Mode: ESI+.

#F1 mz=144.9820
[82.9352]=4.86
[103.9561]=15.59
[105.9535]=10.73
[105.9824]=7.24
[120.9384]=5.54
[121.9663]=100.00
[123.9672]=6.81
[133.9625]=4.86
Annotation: Likely inorganic or metal-containing ion. Estimated probability 0.80. Observed at 11.6 min.

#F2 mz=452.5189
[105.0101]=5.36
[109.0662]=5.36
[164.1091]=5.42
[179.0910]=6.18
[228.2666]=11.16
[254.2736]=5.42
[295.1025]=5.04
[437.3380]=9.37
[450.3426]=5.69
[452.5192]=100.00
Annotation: Tentative composition C31H66N+. A better scan would help confirm this. Observed at 11.8 min.

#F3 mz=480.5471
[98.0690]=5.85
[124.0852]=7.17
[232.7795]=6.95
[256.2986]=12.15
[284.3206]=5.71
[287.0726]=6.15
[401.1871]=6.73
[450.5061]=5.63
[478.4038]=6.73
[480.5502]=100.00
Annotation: Tentative composition C33H70N+. A better scan would help confirm this. Observed at 12.0 min.

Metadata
Organism: Homo sapiens
MS platform: maXis
Run details: blank or medium control
Study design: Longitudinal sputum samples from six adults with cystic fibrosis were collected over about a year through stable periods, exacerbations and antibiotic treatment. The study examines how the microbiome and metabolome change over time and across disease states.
Run details: extract: ethyl acetate and methanol; clinical group: cystic fibrosis; method: Bruker maXis Impact II, C18 reversed-phase LC-MS/MS; material: sputum
Study: Longitudinal CF Sputum Samples
